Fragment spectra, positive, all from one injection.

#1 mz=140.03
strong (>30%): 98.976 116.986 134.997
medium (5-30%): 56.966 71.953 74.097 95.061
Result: No confident match or formula. RT = 606 s

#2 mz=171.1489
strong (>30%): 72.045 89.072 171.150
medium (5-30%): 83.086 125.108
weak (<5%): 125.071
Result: Small ions: 125.108 C7H13N2+, 89.072 C3H9N2O+, 83.086 C6H11+, 72.045 C3H6NO+. RT = 591 s

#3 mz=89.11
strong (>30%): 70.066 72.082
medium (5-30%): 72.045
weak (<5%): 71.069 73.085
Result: Small ions: 72.082 C4H10N+. RT = 592 s

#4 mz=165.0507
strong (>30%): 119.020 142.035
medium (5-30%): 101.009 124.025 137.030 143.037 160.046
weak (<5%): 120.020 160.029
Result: Reads as magnesium adduct ion (MgC6H9N2O2+). Estimated probability 0.94. RT = 592 s

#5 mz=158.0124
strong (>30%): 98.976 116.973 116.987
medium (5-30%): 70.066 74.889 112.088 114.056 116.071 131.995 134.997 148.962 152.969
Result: Reads as inorganic or metal-containing ion. Estimated probability 0.80. RT = 598 s

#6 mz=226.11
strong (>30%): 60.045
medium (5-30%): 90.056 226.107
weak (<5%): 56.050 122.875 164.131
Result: Small ions: 90.056 C3H8NO2+, 60.045 C2H6NO+. RT = 610 s

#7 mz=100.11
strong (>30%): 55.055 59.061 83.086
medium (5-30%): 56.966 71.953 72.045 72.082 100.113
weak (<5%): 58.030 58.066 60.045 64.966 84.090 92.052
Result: Unknown. RT = 612 s

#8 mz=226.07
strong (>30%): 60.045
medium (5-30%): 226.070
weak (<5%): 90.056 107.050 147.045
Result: Small ions: 60.045 C2H6NO+. RT = 611 s

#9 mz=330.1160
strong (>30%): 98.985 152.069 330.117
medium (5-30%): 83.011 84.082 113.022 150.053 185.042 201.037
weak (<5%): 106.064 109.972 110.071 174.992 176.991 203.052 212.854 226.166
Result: Small ions: 110.071 C5H8N3+, 84.082 C5H10N+. RT = 612 s

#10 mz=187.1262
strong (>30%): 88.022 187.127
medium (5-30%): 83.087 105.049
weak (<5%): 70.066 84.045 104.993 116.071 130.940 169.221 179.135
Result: Small ions: 83.087 C6H11+. RT = 604 s

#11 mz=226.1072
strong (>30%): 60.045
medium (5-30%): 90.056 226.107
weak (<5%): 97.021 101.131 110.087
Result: Small ions: 90.056 C3H8NO2+, 60.045 C2H6NO+. RT = 599 s

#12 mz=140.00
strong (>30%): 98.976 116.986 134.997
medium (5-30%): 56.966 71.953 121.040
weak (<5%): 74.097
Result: Reads as inorganic or metal-containing ion. Estimated probability 0.80. RT = 596 s

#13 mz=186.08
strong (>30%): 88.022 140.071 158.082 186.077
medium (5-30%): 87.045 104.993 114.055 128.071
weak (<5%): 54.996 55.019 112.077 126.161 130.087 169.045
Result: No annotation. RT = 611 s

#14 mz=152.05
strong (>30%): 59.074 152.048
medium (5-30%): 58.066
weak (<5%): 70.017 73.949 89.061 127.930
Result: Small ions: 89.061 C4H9O2+, 58.066 C3H8N+. RT = 599 s

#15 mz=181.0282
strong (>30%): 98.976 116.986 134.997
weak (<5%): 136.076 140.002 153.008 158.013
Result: Reads as calcium adduct ion (CaC9H10Na+). Estimated probability 0.95. RT = 606 s

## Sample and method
Sample origin: Mesorhizobium_sp
Acquired on: Q Exactive
Study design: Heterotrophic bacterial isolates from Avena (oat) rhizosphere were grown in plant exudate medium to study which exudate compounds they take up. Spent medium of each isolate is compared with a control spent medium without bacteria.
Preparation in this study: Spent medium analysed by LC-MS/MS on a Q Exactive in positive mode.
Material: spent medium
Strain: URHA0056
Treatment: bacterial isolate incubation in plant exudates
Method: Q Exactive, positive mode, LC-MS/MS
Title: Avena isolates exudates uptake
Tags: Avena, isolates, exudates, uptake
